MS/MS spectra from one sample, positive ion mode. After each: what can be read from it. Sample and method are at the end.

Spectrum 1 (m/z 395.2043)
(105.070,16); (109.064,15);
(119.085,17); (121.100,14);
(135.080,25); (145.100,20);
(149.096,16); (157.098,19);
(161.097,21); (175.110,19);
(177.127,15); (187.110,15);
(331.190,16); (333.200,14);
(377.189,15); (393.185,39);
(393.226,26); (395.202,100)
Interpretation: Low-mass fragments fit 119.085 C9H11+, 105.070 C8H9+. tR 223 s.

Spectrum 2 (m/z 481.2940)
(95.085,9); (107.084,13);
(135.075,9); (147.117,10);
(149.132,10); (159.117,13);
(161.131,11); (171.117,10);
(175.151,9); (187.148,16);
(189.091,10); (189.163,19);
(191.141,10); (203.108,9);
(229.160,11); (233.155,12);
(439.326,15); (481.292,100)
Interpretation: Ion formula probably C28H42NaO5+. Another ion of the same compound would help confirm this. (p = 0.54). tR 322 s.
Peak formulas, by exact mass: 95.085 = C7H11+; 107.084 = C8H11+; 149.132 = C11H17+; 159.117 = C12H15+; 171.117 = C13H15+; 187.148 = C14H19+; 189.091 = C12H13O2+; 189.163 = C14H21+; 191.141 = C11H20NaO+; 481.292 = C28H42NaO5+ (precursor)

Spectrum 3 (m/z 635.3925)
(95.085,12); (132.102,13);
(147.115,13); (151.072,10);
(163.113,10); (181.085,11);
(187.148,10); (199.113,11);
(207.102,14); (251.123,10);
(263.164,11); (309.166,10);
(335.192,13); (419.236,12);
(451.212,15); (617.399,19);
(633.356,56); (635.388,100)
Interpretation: Low-mass fragments fit 132.102 C6H14NO2+. tR 303 s.

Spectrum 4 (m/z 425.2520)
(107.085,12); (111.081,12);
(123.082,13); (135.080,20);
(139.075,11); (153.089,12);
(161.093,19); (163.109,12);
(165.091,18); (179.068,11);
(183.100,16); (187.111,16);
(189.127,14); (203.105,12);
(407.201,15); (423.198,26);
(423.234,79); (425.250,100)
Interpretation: Low-mass fragments fit 111.081 C7H11O+, 107.085 C8H11+. tR 231 s.

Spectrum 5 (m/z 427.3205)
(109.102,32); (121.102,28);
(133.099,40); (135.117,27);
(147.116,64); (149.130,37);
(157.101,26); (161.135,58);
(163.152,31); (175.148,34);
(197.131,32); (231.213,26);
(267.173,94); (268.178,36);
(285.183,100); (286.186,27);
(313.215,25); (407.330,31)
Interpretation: Ion formula probably C28H43O3+. tR 328 s.

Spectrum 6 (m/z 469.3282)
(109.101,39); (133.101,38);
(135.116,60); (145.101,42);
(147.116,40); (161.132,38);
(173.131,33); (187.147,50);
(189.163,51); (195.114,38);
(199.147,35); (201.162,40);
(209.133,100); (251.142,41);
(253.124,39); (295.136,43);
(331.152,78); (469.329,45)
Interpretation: Low-mass fragments fit 161.132 C12H17+, 135.116 C10H15+, 109.101 C8H13+. tR 306 s.

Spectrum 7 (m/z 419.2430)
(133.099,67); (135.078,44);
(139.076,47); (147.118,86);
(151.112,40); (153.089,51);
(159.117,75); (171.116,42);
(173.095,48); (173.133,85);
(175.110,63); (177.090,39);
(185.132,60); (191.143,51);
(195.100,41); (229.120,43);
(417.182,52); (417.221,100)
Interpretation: Ion formula probably C24H35O6+. tR 262 s.

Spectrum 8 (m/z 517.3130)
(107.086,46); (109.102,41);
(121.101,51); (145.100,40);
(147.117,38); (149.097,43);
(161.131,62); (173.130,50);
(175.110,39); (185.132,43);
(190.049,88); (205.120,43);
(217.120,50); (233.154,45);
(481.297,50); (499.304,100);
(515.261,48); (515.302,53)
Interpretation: Ion formula probably C30H45O7+. A better scan would help confirm this. tR 281 s.

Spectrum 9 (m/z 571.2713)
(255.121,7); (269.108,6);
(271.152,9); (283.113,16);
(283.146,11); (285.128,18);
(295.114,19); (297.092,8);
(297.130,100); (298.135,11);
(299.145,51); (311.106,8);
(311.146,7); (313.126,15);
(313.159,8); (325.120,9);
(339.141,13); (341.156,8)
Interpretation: Ranked ion formulas (unconfirmed): C26H44NaO12+ (score 0.19, explains 93%). tR 121 s.

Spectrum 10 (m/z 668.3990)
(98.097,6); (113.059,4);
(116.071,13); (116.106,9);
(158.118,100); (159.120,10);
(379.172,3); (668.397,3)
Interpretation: Tentatively CCC1OC(=O)C=CC(C)C(OC2OC(C)CC(N(C)C)C2O)C(C)CC(C)C(=O)C=CC=CC1OC1OC(C)C(O)C(OC)C1O or a related isomer (C35H57NO11, [M+H]+). Class: Organooxygen compounds. (p = 0.51). tR 229 s.
Structure candidates for C35H57NO11 [M+H]+, most likely first: mycinamicin VI, CCC1OC(=O)C=CC(C)C(OC2OC(C)CC(N(C)C)C2O)C(C)CC(C)C(=O)C=CC=CC1COC1OC(C)C(O)C(O)C1O: 22%; CCC1OC(=O)C=CC(C)C(OC2OC(C)CC(N(C)C)C2O)C(C)CC(C)C(=O)C=CC=CC1OC1OC(C)C(O)C(OC)C1O: 12%; something else: 66%
Peak formulas, by exact mass: 98.097 = C6H12N+; 113.059 = C6H9O2+; 116.071 = C5H10NO2+; 116.106 = C6H14NO+; 158.118 = C8H16NO2+; 668.397 = C35H58NO11+ (precursor)

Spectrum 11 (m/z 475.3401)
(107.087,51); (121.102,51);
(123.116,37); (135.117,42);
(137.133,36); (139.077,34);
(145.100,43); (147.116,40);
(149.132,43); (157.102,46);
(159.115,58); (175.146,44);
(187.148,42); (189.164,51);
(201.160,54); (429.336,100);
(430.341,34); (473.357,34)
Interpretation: Ion formula C29H47O5+; adduct and structure open. tR 317 s.

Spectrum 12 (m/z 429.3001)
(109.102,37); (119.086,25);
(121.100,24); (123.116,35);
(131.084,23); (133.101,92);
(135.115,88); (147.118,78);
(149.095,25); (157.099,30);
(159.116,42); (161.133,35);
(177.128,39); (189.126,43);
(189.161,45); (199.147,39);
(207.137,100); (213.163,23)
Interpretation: Ion formula probably C27H41O4+. A better scan would help confirm this. tR 325 s.

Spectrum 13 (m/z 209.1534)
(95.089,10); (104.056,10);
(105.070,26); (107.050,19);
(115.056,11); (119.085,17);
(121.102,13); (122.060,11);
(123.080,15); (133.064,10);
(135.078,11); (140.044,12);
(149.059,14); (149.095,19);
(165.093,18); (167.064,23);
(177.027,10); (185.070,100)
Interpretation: Ion formula probably C13H21O2+. Some main peaks are unassigned, so the spectrum may be mixed. tR 175 s.

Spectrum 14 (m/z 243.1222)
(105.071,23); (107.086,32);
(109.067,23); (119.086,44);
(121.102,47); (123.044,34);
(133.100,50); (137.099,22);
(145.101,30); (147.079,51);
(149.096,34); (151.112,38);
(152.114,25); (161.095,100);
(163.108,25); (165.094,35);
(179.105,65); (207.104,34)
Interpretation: C12H19O5+; most likely C12H18O5 as [M+H]+. No structure assigned. tR 180 s.

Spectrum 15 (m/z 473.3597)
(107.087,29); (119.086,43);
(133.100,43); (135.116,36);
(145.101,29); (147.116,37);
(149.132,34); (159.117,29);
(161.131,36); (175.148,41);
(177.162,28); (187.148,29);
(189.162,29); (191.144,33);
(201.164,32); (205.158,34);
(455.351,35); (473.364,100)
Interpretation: Ion formula probably C30H49O4+. (p = 0.84). tR 316 s.
Peak formulas, by exact mass: 119.086 = C9H11+; 135.116 = C10H15+; 149.132 = C11H17+; 159.117 = C12H15+; 175.148 = C13H19+; 187.148 = C14H19+; 191.144 = C13H19O+; 201.164 = C15H21+; 205.158 = C14H21O+; 455.351 = C30H47O3+ (H2O lost); 473.364 = C30H49O4+ (precursor)

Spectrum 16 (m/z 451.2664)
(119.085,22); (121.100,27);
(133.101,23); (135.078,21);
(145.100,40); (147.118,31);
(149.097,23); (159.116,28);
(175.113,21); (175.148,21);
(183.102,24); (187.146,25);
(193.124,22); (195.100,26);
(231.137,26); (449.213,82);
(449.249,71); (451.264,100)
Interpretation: Low-mass fragments fit 159.116 C12H15+, 149.097 C10H13O+, 119.085 C9H11+. tR 252 s.

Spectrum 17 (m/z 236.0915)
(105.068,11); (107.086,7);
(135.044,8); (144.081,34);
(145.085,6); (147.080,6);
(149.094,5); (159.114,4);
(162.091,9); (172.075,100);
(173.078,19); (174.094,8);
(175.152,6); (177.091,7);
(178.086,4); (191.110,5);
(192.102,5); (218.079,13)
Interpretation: C12H14NO4+; most likely C12H13NO4 as [M+H]+. No structure assigned. (p = 0.72). tR 162 s.
Structure candidates for C12H13NO4 [M+H]+, most likely first: 2-(3-hydroxy-1,3-dimethyl-2-oxoindol-5-yl)acetic acid, CN1C(=O)C(C)(O)c2cc(CC(=O)O)ccc21: 14%; something else: 86%
Peak formulas, by exact mass: 107.086 = C8H11+; 135.044 = C8H7O2+; 144.081 = C10H10N+ (C2H4O4 lost); 147.080 = C10H11O+ (C2H3NO3 lost); 162.091 = C10H12NO+ (C2H2O3 lost); 172.075 = C11H10NO+ (CH2O2 + H2O lost); 177.091 = C11H13O2+ (CHNO2 lost); 178.086 = C10H12NO2+ (C2H2O2 lost); 192.102 = C11H14NO2+ (CO2 lost)

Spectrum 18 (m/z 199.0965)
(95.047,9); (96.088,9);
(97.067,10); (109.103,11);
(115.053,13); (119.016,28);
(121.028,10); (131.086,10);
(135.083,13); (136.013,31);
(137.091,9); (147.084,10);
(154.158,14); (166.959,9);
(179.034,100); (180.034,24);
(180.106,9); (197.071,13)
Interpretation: Ion formula probably C10H15O4+. A better scan would help confirm this. Some main peaks are unassigned, so the spectrum may be mixed. tR 133 s.

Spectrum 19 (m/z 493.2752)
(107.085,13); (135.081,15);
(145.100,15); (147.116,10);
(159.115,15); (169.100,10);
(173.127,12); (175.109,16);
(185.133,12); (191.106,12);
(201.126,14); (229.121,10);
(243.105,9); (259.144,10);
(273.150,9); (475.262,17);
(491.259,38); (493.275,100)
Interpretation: Ion formula probably C25H42NaO8+. A better scan would help confirm this. (p = 0.69). tR 224 s.
Peak formulas, by exact mass: 107.085 = C8H11+; 135.081 = C9H11O+; 175.109 = C10H16NaO+; 185.133 = C14H17+; 191.106 = C12H15O2+; 201.126 = C14H17O+; 229.121 = C13H18NaO2+; 493.275 = C25H42NaO8+ (precursor)

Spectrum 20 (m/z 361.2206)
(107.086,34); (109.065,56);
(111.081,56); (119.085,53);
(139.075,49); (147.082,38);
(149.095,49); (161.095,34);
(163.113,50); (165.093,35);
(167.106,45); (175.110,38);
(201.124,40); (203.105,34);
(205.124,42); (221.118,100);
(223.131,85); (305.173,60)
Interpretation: Low-mass fragments fit 119.085 C9H11+, 111.081 C7H11O+, 109.065 C7H9O+, 107.086 C8H11+. tR 180 s.

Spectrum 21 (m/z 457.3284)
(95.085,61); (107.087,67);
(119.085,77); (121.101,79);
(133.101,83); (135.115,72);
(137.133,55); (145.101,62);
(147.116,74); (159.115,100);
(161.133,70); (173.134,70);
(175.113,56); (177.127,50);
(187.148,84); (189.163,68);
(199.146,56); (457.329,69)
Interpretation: Ion formula probably C29H45O4+. Possibly formed in the source. tR 301 s.

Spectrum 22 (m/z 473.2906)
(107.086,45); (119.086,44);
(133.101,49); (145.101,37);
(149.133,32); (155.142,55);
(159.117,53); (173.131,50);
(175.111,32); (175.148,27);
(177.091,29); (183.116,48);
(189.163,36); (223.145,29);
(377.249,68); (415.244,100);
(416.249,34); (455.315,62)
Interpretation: Low-mass fragments fit 159.117 C12H15+, 149.133 C11H17+, 119.086 C9H11+, 107.086 C8H11+. tR 293 s.

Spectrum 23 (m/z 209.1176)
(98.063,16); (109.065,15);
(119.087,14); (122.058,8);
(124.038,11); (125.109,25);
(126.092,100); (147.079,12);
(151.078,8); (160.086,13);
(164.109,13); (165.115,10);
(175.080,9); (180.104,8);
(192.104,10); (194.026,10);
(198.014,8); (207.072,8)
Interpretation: Low-mass fragments fit 109.065 C7H9O+. tR 118 s.

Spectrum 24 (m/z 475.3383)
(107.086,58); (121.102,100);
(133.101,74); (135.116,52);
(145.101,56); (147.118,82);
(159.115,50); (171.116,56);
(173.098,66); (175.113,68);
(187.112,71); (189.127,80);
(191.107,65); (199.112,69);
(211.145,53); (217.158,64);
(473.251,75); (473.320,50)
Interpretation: Ion formula probably C29H47O5+. A better scan would help confirm this. (p = 0.69). tR 266 s.
Peak formulas, by exact mass: 107.086 = C8H11+; 135.116 = C10H15+; 171.116 = C13H15+; 187.112 = C13H15O+; 189.127 = C13H17O+; 191.107 = C12H15O2+; 199.112 = C14H15O+; 217.158 = C15H21O+

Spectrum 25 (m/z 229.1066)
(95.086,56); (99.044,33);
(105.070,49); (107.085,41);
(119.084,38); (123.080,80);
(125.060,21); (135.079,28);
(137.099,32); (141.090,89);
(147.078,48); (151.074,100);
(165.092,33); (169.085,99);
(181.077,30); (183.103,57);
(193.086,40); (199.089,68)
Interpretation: C11H17O5+; most likely C11H16O5 as [M+H]+. No structure assigned. tR 160 s.

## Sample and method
Organism: Atta texana
Acquired on: maXis
Study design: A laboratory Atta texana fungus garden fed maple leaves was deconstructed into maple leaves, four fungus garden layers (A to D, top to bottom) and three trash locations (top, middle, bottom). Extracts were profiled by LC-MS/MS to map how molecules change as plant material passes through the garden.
Material: fungus garden
Method: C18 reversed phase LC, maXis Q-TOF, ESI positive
Extract: dichloromethane-methanol (2:1)
Setting: fungus garden layer C
Project: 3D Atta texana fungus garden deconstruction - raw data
